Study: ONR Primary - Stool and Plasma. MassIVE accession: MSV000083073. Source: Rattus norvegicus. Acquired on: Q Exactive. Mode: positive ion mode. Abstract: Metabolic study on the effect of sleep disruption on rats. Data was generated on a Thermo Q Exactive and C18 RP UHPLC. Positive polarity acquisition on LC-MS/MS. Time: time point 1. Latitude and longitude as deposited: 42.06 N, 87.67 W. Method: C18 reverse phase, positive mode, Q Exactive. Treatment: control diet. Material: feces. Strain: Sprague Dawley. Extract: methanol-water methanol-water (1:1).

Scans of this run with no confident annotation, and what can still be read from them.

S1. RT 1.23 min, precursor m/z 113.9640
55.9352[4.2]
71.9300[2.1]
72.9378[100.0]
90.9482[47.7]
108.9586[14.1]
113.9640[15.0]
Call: Likely iron adduct ion: FeC2H4NO+. Confidence 0.97.

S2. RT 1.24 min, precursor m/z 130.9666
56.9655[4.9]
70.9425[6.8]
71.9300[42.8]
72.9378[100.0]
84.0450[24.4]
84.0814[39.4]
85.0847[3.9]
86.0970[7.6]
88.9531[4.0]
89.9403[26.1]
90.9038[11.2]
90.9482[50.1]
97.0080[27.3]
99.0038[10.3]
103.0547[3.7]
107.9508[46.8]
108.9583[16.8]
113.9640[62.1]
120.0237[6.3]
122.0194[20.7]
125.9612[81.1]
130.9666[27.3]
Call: Reads as inorganic or metal-containing ion. Confidence 0.80.

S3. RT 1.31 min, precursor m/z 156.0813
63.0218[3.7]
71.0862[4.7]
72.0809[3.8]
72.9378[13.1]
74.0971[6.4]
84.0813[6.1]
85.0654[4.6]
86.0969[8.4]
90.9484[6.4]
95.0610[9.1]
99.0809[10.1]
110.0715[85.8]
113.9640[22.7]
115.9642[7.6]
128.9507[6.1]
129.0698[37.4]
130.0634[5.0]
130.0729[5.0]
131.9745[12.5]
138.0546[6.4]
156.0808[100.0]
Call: Mass differences fit HCN to 129.0698. Ion formula probably C11H10N+.

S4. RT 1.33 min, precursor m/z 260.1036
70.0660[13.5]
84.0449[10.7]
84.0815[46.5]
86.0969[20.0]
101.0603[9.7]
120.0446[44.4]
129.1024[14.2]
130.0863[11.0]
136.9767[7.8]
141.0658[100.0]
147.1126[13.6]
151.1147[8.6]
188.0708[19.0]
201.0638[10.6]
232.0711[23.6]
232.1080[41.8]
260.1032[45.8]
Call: Low-mass fragments fit 141.0658 C6H9N2O2+, 86.0969 C5H12N+, 84.0815 C5H10N+. Possible markers: 86.0969 (leucine or isoleucine immonium), 84.0815 (lysine or pipecolate immonium).

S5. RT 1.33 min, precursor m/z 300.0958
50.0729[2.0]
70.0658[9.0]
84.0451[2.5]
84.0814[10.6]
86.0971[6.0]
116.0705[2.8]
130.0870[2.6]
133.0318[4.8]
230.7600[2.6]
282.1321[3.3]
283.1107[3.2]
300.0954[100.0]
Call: Low-mass fragments fit 86.0971 C5H12N+, 84.0814 C5H10N+, 70.0658 C4H8N+. Possible markers: 86.0971 (leucine or isoleucine immonium), 84.0814 (lysine or pipecolate immonium), 70.0658 (proline immonium).

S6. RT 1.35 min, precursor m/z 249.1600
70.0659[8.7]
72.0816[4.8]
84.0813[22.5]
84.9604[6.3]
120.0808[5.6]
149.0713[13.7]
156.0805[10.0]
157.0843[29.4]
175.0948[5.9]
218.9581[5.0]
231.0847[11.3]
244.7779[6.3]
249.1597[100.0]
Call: Low-mass fragments fit 120.0808 C8H10N+, 84.0813 C5H10N+. Possible markers: 120.0808 (phenylalanine immonium), 84.0813 (lysine or pipecolate immonium).

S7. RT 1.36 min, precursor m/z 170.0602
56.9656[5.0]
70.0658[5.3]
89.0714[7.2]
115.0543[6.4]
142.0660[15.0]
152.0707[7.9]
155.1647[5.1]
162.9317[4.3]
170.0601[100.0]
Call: Mass differences fit CO to 142.0660. The ion is C11H8NO+. This scan alone may not settle the call.

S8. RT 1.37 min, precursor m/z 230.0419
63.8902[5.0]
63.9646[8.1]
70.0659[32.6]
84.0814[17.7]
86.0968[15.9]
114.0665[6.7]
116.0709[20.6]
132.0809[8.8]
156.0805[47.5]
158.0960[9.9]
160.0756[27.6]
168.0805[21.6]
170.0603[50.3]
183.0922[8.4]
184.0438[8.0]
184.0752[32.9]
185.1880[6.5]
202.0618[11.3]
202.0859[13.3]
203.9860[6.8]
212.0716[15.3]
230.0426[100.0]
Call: Low-mass fragments fit 116.0709 C5H10NO2+.

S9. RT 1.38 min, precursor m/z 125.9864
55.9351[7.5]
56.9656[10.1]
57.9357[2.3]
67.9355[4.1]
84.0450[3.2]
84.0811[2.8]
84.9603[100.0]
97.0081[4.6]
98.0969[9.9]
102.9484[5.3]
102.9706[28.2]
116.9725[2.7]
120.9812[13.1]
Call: Likely calcium adduct ion: CaC3H4NO2+. Confidence 0.65.

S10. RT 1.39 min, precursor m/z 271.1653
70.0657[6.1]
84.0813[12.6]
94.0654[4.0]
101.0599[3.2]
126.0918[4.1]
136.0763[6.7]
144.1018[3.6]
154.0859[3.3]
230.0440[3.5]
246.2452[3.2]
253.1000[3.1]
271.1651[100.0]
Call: Ion formula probably C13H23N2O4+. This scan alone may not settle the call. Confidence 0.72.

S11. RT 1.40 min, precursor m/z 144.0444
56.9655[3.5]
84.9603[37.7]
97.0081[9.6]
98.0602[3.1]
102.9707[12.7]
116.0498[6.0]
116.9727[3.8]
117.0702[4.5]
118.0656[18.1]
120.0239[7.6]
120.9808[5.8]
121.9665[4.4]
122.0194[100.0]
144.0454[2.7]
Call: Ion formula probably C9H6NO+. This scan alone may not settle the call. Much of the strong signal is not assigned to this ion.

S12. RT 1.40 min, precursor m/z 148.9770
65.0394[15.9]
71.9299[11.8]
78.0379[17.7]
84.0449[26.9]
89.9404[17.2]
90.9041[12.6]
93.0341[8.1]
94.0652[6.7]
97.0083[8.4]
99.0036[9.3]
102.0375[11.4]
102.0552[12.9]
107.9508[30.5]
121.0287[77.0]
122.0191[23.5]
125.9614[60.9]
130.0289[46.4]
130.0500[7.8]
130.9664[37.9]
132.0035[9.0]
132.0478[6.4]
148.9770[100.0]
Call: Likely iron adduct ion: FeC2H7NO3+. Confidence 0.97.

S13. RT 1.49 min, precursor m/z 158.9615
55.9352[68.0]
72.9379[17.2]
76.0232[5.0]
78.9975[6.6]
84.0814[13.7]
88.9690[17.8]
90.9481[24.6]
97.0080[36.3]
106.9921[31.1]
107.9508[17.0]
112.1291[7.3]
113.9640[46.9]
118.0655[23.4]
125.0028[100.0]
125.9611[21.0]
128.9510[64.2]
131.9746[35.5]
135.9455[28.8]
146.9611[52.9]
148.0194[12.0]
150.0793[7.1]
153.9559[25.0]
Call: Reads as inorganic or metal-containing ion. Confidence 0.80.

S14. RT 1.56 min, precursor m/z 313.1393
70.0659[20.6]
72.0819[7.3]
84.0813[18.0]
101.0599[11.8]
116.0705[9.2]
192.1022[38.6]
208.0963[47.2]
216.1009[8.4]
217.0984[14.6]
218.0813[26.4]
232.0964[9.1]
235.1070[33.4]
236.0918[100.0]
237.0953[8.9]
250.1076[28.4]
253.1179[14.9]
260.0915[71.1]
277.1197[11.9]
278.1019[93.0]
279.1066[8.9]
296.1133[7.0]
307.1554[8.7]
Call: Mass differences fit 2 H2O to 277.1197, C2H4O2 to 253.1179. Main product ions: 278.1019 C14H16NO5+, 260.0915 C14H14NO4+, 236.0918 C12H14NO4+. Ion C14H21N2O6+, likely [M+H]+ of C14H20N2O6; structure open. Confidence 0.83.

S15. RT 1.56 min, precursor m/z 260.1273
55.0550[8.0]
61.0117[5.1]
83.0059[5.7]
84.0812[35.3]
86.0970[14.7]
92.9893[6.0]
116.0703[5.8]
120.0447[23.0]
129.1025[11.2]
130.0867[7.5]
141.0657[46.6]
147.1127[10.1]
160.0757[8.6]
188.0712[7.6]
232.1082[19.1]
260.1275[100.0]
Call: Low-mass fragments fit 129.1025 C6H13N2O+, 86.0970 C5H12N+, 84.0812 C5H10N+. Possible markers: 86.0970 (leucine or isoleucine immonium), 84.0812 (lysine or pipecolate immonium).

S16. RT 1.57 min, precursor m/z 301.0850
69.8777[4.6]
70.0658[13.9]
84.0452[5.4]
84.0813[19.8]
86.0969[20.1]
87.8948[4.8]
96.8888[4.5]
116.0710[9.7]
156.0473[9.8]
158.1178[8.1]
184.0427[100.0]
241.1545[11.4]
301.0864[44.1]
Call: Ion formula probably C12H17N2O5S+. Confidence 0.79.

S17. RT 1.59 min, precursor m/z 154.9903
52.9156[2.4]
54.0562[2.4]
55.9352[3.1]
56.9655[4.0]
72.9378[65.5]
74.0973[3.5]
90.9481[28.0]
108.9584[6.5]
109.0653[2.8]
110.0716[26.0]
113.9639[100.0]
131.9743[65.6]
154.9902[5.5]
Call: Reads as inorganic or metal-containing ion. Confidence 0.80.

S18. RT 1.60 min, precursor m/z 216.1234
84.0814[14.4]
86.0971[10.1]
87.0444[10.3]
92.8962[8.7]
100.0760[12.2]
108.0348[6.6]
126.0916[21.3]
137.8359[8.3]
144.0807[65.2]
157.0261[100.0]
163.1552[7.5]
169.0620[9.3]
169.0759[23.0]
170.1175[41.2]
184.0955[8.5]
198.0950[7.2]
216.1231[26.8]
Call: Mass differences fit CH2O2 to 170.1175, C5H8O4 to 84.0814. Fragment formulas: 170.1175 C9H16NO2+, 144.0807 C10H10N+, 126.0916 C7H12NO+. Ion C10H18NO4+, likely [M+H]+ of C10H17NO4; structure open. Confidence 0.83.
Ranked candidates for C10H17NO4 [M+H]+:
  CC(C)C(C(=O)O)N1CCCC1C(=O)O: 39%
  3-methyl-2-(4-oxopentanoylamino)butanoic acid, CC(=O)CCC(=O)NC(C(=O)O)C(C)C: 6%
  CCCC(=O)NC(CCC(C)=O)C(=O)O (in silico): 3%
  something else: 52%

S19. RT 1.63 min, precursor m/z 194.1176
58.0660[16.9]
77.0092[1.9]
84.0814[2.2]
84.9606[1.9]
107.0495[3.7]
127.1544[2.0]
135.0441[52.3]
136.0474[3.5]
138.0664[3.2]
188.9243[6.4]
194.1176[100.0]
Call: Mass differences fit C3H9N to 135.0441. Main product ions: 135.0441 C8H7O2+, 107.0495 C7H7O+, 84.0814 C5H10N+, 58.0660 C3H8N+. Tentatively (4-carboxyphenyl)methyl-trimethylazanium, C[N+](C)(C)Cc1ccc(C(=O)O)cc1 (C11H16NO2, [M]+). Confidence 0.56.
Ranked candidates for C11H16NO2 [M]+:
  (4-carboxyphenyl)methyl-trimethylazanium, C[N+](C)(C)Cc1ccc(C(=O)O)cc1: 56%
  (3-carboxyphenyl)methyl-trimethylazanium, C[N+](C)(C)Cc1cccc(C(=O)O)c1: 6%
  something else: 38%

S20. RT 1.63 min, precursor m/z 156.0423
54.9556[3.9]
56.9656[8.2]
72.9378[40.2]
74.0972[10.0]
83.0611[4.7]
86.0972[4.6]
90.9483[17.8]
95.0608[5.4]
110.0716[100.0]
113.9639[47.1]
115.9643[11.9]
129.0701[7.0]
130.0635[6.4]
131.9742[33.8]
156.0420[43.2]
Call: No annotation.

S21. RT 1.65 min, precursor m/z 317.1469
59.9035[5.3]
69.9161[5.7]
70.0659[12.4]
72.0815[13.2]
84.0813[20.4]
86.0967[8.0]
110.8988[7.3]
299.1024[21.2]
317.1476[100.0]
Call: The ion is C15H22N2NaO4+. This ion alone may not settle the call. Confidence 0.91.

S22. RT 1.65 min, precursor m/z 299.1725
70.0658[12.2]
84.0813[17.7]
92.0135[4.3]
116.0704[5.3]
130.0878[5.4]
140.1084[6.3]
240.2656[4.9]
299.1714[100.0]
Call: Low-mass fragments fit 116.0704 C5H10NO2+, 84.0813 C5H10N+, 70.0658 C4H8N+. Possible markers: 84.0813 (lysine or pipecolate immonium), 70.0658 (proline immonium).
